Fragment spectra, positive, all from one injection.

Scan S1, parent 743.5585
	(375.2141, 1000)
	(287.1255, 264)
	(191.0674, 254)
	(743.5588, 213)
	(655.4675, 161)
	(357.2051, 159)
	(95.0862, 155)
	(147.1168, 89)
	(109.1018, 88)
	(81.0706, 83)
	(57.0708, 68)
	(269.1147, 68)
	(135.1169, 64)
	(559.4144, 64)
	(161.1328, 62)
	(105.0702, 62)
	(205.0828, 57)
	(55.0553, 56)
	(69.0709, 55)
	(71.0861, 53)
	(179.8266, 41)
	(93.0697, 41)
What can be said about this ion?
Best ion formula, uncertain: C47H76NaO5+. Retention time: 21.4 min.

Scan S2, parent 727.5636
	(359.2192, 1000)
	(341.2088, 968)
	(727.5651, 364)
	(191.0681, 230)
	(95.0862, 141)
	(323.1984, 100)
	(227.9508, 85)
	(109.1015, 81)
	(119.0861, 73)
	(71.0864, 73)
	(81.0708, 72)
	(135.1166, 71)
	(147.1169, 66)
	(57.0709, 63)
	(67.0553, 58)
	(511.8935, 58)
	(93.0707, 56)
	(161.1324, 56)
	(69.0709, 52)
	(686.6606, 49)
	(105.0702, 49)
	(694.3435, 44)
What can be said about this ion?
Best ion formula, uncertain: C47H76NaO4+. Retention time: 21.3 min.

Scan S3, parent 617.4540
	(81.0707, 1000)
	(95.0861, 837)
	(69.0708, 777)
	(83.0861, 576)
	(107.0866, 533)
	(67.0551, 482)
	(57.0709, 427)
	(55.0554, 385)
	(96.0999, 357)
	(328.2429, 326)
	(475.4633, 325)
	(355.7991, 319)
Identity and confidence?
Best ion formula, uncertain: C34H66O7P+. A better scan would help confirm this. Retention time: 21.0 min.
Assigned peaks: m/z 55.0554 C4H7+; m/z 57.0709 C4H9+; m/z 67.0551 C5H7+; m/z 69.0708 C5H9+; m/z 81.0707 C6H9+; m/z 83.0861 C6H11+; m/z 95.0861 C7H11+; m/z 107.0866 C8H11+

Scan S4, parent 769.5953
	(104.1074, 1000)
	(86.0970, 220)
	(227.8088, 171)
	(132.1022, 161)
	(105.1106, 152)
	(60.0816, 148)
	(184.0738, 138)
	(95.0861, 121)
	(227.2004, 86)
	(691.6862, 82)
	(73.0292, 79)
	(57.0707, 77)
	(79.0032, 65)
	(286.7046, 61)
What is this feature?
By mass alone: 132.1022 C6H14NO2+, 104.1074 C5H14NO+, 95.0861 C7H11+, 86.0970 C5H12N+. Often a marker: 104.1074 (choline); isomers are possible. Formula: undetermined. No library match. Retention time: 21.1 min.

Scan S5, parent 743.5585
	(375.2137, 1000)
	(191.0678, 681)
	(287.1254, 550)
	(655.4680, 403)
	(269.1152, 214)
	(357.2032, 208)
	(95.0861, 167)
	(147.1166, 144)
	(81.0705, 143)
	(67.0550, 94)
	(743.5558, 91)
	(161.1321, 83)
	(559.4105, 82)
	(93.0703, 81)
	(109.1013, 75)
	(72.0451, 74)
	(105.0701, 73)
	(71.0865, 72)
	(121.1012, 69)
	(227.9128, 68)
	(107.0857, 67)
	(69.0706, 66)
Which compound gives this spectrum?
Best ion formula, uncertain: C47H76NaO5+. Retention time: 21.3 min.

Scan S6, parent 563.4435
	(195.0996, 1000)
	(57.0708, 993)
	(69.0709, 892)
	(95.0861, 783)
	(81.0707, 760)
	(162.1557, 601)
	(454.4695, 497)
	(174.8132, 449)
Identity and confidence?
Likely formula C36H60O3 ([M+Na]+, ion C36H60NaO3+). Retention time: 21.5 min.
Assigned peaks: m/z 57.0708 C4H9+; m/z 69.0709 C5H9+; m/z 81.0707 C6H9+; m/z 95.0861 C7H11+; m/z 195.0996 C9H16NaO3+
Chance of each structure for C36H60O3 [M+Na]+: CC(=O)CCCCCCC(=O)OC1CCC2(C)C(=CCC3C2CCC2(C)C(C(C)CCCC(C)C)CCC32)C1 17%; CC(C)CCCC(C)C1CCC2C3CC=C4CC(OC(=O)CCCCCCCC=O)CCC4(C)C3CCC12C 16%; CC(C)CCCC(C)C1CCC2C3CC=C4CC(OC(=O)CCC(=O)CC(C)(C)C)CCC4(C)C3CCC12C 3%; something else 64%

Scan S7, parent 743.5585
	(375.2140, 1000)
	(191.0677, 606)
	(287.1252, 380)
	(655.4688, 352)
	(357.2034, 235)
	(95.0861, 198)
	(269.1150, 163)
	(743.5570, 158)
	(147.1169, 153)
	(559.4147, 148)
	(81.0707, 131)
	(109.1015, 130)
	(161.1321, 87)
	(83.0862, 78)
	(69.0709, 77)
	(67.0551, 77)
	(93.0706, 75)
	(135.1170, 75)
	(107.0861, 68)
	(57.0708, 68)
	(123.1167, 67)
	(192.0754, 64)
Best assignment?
Best ion formula, uncertain: C47H76NaO5+. Retention time: 21.3 min.

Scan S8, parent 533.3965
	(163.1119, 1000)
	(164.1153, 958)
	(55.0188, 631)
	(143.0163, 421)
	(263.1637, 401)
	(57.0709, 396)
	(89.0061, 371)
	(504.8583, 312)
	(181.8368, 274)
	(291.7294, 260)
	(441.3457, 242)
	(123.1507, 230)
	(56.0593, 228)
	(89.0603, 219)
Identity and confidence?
By mass alone: 163.1119 C11H15O+, 89.0603 C4H9O2+. Often a marker: 89.0603 (polyethylene glycol unit); isomers are possible. Formula: undetermined. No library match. Retention time: 21.1 min.

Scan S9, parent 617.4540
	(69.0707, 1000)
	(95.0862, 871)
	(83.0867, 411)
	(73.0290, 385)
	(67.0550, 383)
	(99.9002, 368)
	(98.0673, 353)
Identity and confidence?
Tentatively the lipid PA 31:0 (C34H67O8P, [M+H-H2O]+). A better scan would help confirm this. Retention time: 21.1 min.
Assigned peaks: m/z 67.0550 C5H7+; m/z 69.0707 C5H9+; m/z 73.0290 C3H5O2+; m/z 83.0867 C6H11+; m/z 95.0862 C7H11+

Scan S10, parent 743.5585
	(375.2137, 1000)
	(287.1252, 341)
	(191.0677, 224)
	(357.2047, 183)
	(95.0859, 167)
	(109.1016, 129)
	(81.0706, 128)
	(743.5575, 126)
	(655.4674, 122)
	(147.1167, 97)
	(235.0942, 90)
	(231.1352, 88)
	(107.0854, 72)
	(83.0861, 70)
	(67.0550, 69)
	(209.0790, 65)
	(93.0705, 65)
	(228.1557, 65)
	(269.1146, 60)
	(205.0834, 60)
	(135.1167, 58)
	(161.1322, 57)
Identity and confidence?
Best ion formula, uncertain: C47H76NaO5+. Retention time: 21.5 min.

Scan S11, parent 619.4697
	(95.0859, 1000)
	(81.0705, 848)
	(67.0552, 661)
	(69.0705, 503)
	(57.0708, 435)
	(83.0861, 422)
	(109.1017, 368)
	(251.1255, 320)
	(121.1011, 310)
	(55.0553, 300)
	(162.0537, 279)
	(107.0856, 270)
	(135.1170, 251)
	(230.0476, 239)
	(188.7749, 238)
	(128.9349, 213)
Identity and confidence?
Tentatively the lipid PA O-31:1 (C34H67O7P, [M+H]+). A better scan would help confirm this. Retention time: 21.1 min.
Assigned peaks: m/z 55.0553 C4H7+; m/z 57.0708 C4H9+; m/z 67.0552 C5H7+; m/z 69.0705 C5H9+; m/z 81.0705 C6H9+; m/z 83.0861 C6H11+; m/z 95.0859 C7H11+; m/z 107.0856 C8H11+; m/z 109.1017 C8H13+; m/z 121.1011 C9H13+; m/z 135.1170 C10H15+

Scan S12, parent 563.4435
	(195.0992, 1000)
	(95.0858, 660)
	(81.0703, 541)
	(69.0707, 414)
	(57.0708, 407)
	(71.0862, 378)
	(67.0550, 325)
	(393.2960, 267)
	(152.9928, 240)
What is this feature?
Likely formula C36H60O3 ([M+Na]+, ion C36H60NaO3+). A better scan would help confirm this. Retention time: 21.3 min.
Assigned peaks: m/z 57.0708 C4H9+; m/z 67.0550 C5H7+; m/z 69.0707 C5H9+; m/z 71.0862 C5H11+; m/z 81.0703 C6H9+; m/z 95.0858 C7H11+; m/z 195.0992 C9H16NaO3+
Chance of each structure for C36H60O3 [M+Na]+: CC(=O)CCCCCCC(=O)OC1CCC2(C)C(=CCC3C2CCC2(C)C(C(C)CCCC(C)C)CCC32)C1 12%; CC(C)CCCC(C)C1CCC2C3CC=C4CC(OC(=O)CCCCCCCC=O)CCC4(C)C3CCC12C 11%; something else 77%

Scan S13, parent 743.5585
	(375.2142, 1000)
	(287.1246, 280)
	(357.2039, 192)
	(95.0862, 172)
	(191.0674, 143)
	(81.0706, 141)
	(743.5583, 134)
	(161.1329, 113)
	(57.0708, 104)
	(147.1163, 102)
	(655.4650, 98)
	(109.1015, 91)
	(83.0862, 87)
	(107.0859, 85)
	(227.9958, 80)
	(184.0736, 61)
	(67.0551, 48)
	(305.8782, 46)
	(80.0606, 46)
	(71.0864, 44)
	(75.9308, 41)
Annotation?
Best ion formula, uncertain: C47H76NaO5+. Retention time: 21.1 min.

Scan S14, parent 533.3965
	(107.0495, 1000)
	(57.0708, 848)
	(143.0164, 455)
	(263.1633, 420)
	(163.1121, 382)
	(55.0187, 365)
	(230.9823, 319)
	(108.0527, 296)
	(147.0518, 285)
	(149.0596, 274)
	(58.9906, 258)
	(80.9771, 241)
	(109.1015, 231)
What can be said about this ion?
By mass alone: 163.1121 C11H15O+, 109.1015 C8H13+, 107.0495 C7H7O+. Formula: undetermined. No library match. Retention time: 21.5 min.

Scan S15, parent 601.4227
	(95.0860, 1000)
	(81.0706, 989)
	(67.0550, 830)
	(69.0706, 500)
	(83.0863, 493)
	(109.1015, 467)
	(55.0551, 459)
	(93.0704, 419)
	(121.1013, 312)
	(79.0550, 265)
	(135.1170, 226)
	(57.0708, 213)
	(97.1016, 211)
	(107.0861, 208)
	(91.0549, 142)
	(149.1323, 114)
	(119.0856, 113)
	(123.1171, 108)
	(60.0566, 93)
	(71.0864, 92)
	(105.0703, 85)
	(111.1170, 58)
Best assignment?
By mass alone: 135.1170 C10H15+, 123.1171 C9H15+, 121.1013 C9H13+, 119.0856 C9H11+, 111.1170 C8H15+, 109.1015 C8H13+, 107.0861 C8H11+, 105.0703 C8H9+, 97.1016 C7H13+, 95.0860 C7H11+, 93.0704 C7H9+, 91.0549 C7H7+, 83.0863 C6H11+, 81.0706 C6H9+, 79.0550 C6H7+, 69.0706 C5H9+. Formula: undetermined. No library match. Retention time: 21.1 min.

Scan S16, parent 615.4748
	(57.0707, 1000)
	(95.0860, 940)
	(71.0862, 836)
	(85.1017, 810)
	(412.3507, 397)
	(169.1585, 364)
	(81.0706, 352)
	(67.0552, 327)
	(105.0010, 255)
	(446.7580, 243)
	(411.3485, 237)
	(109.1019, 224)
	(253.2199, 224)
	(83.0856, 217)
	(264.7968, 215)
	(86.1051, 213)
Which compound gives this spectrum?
By mass alone: 109.1019 C8H13+, 95.0860 C7H11+, 85.1017 C6H13+, 83.0856 C6H11+, 81.0706 C6H9+, 71.0862 C5H11+. Formula: undetermined. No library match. Retention time: 21.2 min.

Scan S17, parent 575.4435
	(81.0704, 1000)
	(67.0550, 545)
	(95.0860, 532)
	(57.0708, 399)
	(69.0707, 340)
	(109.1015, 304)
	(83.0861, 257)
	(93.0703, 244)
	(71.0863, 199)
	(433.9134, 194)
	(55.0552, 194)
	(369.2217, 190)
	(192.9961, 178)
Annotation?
By mass alone: 109.1015 C8H13+, 95.0860 C7H11+, 93.0703 C7H9+, 83.0861 C6H11+, 81.0704 C6H9+, 71.0863 C5H11+. Formula: undetermined. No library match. Retention time: 21.2 min.

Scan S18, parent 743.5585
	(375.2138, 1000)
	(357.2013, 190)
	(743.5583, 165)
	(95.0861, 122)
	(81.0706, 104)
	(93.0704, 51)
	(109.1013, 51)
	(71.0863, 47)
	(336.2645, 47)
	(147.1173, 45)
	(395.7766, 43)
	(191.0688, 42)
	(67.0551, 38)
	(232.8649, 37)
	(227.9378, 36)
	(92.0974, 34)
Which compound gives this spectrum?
By mass alone: 109.1013 C8H13+, 95.0861 C7H11+, 93.0704 C7H9+, 81.0706 C6H9+. Formula: undetermined. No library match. Retention time: 21.0 min.

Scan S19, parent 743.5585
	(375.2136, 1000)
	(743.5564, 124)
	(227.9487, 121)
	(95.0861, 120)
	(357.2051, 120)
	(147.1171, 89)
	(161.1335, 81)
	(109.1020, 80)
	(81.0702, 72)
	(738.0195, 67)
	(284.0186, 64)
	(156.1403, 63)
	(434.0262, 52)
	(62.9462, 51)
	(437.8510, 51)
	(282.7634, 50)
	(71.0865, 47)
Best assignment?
By mass alone: 161.1335 C12H17+, 147.1171 C11H15+, 109.1020 C8H13+, 95.0861 C7H11+, 81.0702 C6H9+. Formula: undetermined. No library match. Retention time: 21.0 min.

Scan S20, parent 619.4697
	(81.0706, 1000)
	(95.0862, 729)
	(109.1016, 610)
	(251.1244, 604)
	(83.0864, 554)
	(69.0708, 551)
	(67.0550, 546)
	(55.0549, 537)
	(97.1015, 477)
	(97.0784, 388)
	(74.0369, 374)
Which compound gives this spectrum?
Tentatively the lipid PA O-31:1 (C34H67O7P, [M+H]+). A better scan would help confirm this. Retention time: 20.9 min.
Assigned peaks: m/z 55.0549 C4H7+; m/z 67.0550 C5H7+; m/z 69.0708 C5H9+; m/z 81.0706 C6H9+; m/z 83.0864 C6H11+; m/z 95.0862 C7H11+; m/z 97.1015 C7H13+; m/z 109.1016 C8H13+

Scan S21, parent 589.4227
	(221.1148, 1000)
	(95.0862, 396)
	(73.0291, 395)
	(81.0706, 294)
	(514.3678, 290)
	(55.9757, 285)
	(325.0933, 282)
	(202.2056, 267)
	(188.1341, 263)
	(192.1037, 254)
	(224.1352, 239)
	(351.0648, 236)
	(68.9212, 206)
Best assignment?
By mass alone: 95.0862 C7H11+, 81.0706 C6H9+, 73.0291 C3H5O2+. Formula: undetermined. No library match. Retention time: 21.6 min.

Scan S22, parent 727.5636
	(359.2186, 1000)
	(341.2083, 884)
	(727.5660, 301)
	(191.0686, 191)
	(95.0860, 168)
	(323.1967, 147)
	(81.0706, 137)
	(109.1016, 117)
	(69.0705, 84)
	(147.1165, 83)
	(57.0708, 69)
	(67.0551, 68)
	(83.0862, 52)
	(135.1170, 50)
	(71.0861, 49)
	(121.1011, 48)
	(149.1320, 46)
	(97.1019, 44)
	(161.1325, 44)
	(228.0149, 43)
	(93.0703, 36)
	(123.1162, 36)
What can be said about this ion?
Best ion formula, uncertain: C47H76NaO4+. Retention time: 21.4 min.

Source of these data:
Sample origin: Homo sapiens
MS platform: Q Exactive Plus
Material: blood plasma
Extract: MTBE/methanol
Project: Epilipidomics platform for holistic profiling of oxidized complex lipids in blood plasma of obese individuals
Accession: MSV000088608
